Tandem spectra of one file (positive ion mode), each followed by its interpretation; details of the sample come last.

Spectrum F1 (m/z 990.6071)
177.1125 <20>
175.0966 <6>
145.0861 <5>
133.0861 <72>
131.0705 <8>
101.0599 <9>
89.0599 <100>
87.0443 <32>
Low-mass fragments fit 131.0705 C6H11O3+, 101.0599 C5H9O2+, 89.0599 C4H9O2+, 87.0443 C4H7O2+. Often a marker: 89.0599 (polyethylene glycol unit); isomers are possible. Elutes at 316 s.

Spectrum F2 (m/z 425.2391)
407.1726 <5>
389.1610 <5>
361.1664 <6>
343.1548 <5>
315.1600 <4>
275.1502 <10> = C13H23O6+ (C6H14O4 lost)
231.1225 <12> = C11H19O5+ (C8H18O5 lost)
187.0969 <100> = C9H15O4+
169.0864 <23> = C9H13O3+
143.0706 <10> = C7H11O3+
141.0912 <4> = C8H13O2+
133.0863 <7>
125.0600 <11> = C7H9O2+
97.0651 <7> = C6H9O+
89.0599 <14> = C4H9O2+
Best ion formula, uncertain: C19H37O10+. Another ion of the same compound would help confirm this. Elutes at 319 s.

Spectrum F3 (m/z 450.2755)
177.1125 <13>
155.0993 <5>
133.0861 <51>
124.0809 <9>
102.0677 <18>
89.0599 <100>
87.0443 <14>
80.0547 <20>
Low-mass fragments fit 89.0599 C4H9O2+, 87.0443 C4H7O2+. Often a marker: 89.0599 (polyethylene glycol unit); isomers are possible. Elutes at 321 s.

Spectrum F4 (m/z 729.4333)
729.4355 <100> = precursor
711.4232 <16> = C40H59N2O9+ (H2O lost)
693.4172 <4>
497.3385 <3> = C30H45N2O4+
276.1965 <27> = C17H26NO2+
258.1859 <22> = C17H24NO+
230.1907 <5> = C16H24N+
216.1756 <3> = C15H22N+
176.1439 <3> = C12H18N+
163.1368 <4>
162.1282 <9> = C11H16N+
150.1281 <22> = C10H16N+
135.0807 <49> = C9H11O+
133.0864 <3>
124.1124 <45> = C8H14N+
117.0702 <2> = C9H9+
111.0444 <2> = C6H7O2+
108.0811 <2> = C7H10N+
107.0860 <5> = C8H11+
105.0701 <2> = C8H9+
95.0495 <3> = C6H7O+
91.0544 <2> = C7H7+
89.0600 <3>
Best ion formula, uncertain: C40H61N2O10+. Elutes at 360 s.

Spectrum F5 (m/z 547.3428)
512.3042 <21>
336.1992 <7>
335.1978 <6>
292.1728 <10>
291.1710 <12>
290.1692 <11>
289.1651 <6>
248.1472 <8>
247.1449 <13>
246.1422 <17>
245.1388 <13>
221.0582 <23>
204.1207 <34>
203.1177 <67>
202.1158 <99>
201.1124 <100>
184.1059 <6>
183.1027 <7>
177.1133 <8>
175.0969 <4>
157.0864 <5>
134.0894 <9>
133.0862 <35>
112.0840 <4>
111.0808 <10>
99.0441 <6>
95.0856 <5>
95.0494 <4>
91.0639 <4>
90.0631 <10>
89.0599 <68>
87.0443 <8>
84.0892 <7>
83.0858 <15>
Low-mass fragments fit 111.0808 C7H11O+, 99.0441 C5H7O2+, 95.0856 C7H11+, 89.0599 C4H9O2+, 87.0443 C4H7O2+, 83.0858 C6H11+. Often a marker: 89.0599 (polyethylene glycol unit); isomers are possible. Elutes at 366 s.

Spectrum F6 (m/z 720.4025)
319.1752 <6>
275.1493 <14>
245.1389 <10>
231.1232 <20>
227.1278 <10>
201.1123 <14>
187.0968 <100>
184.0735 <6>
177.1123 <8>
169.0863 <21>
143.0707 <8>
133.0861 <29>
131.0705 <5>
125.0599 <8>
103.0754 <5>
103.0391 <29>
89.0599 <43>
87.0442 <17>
Tentative formulas, best first: C31H62NO17+ 0.65. The first would be C31H58O17 as [M+NH4]+. If C31H62NO17+: main product ions: 319.1752 C15H27O7+, 275.1493 C13H23O6+, 245.1389 C12H21O5+, 231.1232 C11H19O5+, 227.1278 C12H19O4+, 201.1123 C10H17O4+, 187.0968 C9H15O4+, 177.1123 C8H17O4+, 169.0863 C9H13O3+, 143.0707 C7H11O3+, 131.0705 C6H11O3+, 125.0599 C7H9O2+, 103.0754 C5H11O2+, 103.0391 C4H7O3+, 89.0599 C4H9O2+, 87.0442 C4H7O2+. Elutes at 368 s.

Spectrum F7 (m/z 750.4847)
215.1280 <6> = C11H19O4+
201.1127 <5> = C10H17O4+
187.1332 <100> = C10H19O3+
187.0973 <18> = C9H15O4+
177.1125 <11> = C8H17O4+
169.1227 <49> = C10H17O2+
155.0707 <5> = C8H11O3+
133.0861 <36>
131.0704 <5> = C6H11O3+
125.0963 <7> = C8H13O+
99.0441 <5> = C5H7O2+
97.1014 <5> = C7H13+
89.0599 <59> = C4H9O2+
87.0443 <18> = C4H7O2+
Best ion formula, uncertain: C34H72NO16+. Elutes at 397 s.
Possible structures for C34H68O16 [M+NH4]+ (probability): 0.15 O=C(CCCCCCCO)OCCOCCOCCOCCOCCOCCOCCOCCOCCOCCOCCOCCOCCO (in silico); 0.85 other

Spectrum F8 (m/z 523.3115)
347.2064 <6> = C17H31O7+ (C8H16O4 lost)
303.1808 <23> = C15H27O6+
259.1546 <38> = C13H23O5+
241.1431 <8> = C13H21O4+
215.1283 <100> = C11H19O4+
197.1174 <13> = C11H17O3+
189.1124 <4> = C9H17O4+
135.0806 <4> = C9H11O+
133.0862 <14>
125.0964 <14> = C8H13O+
107.0856 <8> = C8H11+
107.0599 <7>
99.0442 <18> = C5H7O2+
97.1014 <14> = C7H13+
89.0599 <33> = C4H9O2+
87.0443 <5> = C4H7O2+
83.0857 <4> = C6H11+
81.0702 <4> = C6H9+
79.0546 <4> = C6H7+
Best ion formula, uncertain: C25H47O11+. Another ion of the same compound would help confirm this. Elutes at 401 s.

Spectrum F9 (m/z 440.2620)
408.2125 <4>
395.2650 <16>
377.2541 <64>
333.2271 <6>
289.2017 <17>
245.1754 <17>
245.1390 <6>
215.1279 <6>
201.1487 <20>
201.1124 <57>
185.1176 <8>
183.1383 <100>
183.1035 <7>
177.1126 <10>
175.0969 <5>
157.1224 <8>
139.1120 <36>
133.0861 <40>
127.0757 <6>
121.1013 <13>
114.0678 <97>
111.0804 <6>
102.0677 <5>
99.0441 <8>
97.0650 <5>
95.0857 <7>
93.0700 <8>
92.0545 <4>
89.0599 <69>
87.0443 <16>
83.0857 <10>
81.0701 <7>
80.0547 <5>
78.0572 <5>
Tentative formulas, best first: C21H39NNaO7+ 0.08. Low-mass fragments fit 157.1224 C9H17O2+, 139.1120 C9H15O+, 127.0757 C7H11O2+, 121.1013 C9H13+, 111.0804 C7H11O+, 99.0441 C5H7O2+, 95.0857 C7H11+, 93.0700 C7H9+, 89.0599 C4H9O2+, 87.0443 C4H7O2+, 83.0857 C6H11+, 81.0701 C6H9+. Often a marker: 89.0599 (polyethylene glycol unit); isomers are possible. Elutes at 403 s.

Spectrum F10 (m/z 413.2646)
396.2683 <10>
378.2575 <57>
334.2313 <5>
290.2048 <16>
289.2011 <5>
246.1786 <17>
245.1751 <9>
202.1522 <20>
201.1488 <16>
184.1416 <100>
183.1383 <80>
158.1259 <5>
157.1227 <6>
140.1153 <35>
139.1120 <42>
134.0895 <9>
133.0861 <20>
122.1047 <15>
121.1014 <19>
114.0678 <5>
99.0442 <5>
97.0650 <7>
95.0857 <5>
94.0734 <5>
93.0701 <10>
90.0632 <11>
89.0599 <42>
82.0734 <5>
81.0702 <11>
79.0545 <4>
Low-mass fragments fit 157.1227 C9H17O2+, 139.1120 C9H15O+, 121.1014 C9H13+, 97.0650 C6H9O+, 95.0857 C7H11+, 93.0701 C7H9+, 89.0599 C4H9O2+, 81.0702 C6H9+. Often a marker: 89.0599 (polyethylene glycol unit); isomers are possible. Elutes at 404 s.

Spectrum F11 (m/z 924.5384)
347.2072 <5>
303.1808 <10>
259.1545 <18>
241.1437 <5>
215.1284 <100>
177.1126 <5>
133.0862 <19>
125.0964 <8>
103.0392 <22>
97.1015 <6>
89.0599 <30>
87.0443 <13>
Low-mass fragments fit 125.0964 C8H13O+, 103.0392 C4H7O3+, 97.1015 C7H13+, 89.0599 C4H9O2+, 87.0443 C4H7O2+. Often a marker: 89.0599 (polyethylene glycol unit); isomers are possible. Elutes at 436 s.

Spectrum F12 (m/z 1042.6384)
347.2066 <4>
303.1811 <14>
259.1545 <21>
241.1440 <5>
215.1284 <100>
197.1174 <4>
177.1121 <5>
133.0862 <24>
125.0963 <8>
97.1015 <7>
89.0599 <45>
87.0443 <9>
Low-mass fragments fit 125.0963 C8H13O+, 97.1015 C7H13+, 89.0599 C4H9O2+, 87.0443 C4H7O2+. Often a marker: 89.0599 (polyethylene glycol unit); isomers are possible. Elutes at 437 s.

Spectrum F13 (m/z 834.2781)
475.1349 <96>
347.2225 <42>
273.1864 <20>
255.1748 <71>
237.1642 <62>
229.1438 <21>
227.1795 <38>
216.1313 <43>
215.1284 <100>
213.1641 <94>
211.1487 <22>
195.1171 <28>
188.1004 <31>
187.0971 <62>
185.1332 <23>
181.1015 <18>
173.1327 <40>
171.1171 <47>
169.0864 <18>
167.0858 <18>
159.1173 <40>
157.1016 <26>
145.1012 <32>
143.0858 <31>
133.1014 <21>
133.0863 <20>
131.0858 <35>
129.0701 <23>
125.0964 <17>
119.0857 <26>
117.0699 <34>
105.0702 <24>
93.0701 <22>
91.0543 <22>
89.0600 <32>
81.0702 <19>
Low-mass fragments fit 173.1327 C13H17+, 171.1171 C13H15+, 169.0864 C9H13O3+, 159.1173 C12H15+, 157.1016 C12H13+, 145.1012 C11H13+, 143.0858 C11H11+, 131.0858 C10H11+, 129.0701 C10H9+, 125.0964 C8H13O+, 119.0857 C9H11+, 117.0699 C9H9+, 105.0702 C8H9+, 93.0701 C7H9+, 91.0543 C7H7+, 89.0600 C4H9O2+, 81.0702 C6H9+. Often a marker: 91.0543 (benzyl or tropylium), 89.0600 (polyethylene glycol unit); isomers are possible. Elutes at 486 s.

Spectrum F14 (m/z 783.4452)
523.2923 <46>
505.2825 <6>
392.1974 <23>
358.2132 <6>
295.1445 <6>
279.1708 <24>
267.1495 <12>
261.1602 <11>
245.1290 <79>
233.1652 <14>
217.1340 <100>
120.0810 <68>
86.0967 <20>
Low-mass fragments fit 120.0810 C8H10N+, 86.0967 C5H12N+. Often a marker: 120.0810 (phenylalanine immonium); isomers are possible. Elutes at 491 s.

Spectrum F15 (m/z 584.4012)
371.2284 <55> = C16H35O9+
283.1754 <7> = C12H27O7+
257.1750 <5> = C14H25O4+
245.1385 <5> = C12H21O5+
241.1798 <13> = C14H25O3+
221.1383 <5> = C10H21O5+
217.1335 <12>
216.1314 <20>
215.1282 <35> = C11H19O4+
203.1184 <10>
202.1159 <19>
201.1124 <47> = C10H17O4+
197.1538 <15> = C12H21O2+
185.1179 <13> = C10H17O3+
184.0737 <7>
183.1375 <6> = C11H19O2+
183.1020 <4> = C10H15O3+
177.1126 <26> = C8H17O4+
173.1175 <5> = C9H17O3+
141.0912 <20> = C8H13O2+
139.1121 <5> = C9H15O+
133.0861 <74>
125.0968 <6> = C8H13O+
123.0803 <7> = C8H11O+
107.0860 <5> = C8H11+
99.0442 <5> = C5H7O2+
97.1015 <5> = C7H13+
95.0858 <7> = C7H11+
93.0702 <4> = C7H9+
89.0599 <100> = C4H9O2+
87.0442 <9> = C4H7O2+
83.0858 <6> = C6H11+
Likely formula C28H54O11 ([M+NH4]+, ion C28H58NO11+). Elutes at 502 s.

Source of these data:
Source given for the study: environmental samples
MS platform: Q Exactive
This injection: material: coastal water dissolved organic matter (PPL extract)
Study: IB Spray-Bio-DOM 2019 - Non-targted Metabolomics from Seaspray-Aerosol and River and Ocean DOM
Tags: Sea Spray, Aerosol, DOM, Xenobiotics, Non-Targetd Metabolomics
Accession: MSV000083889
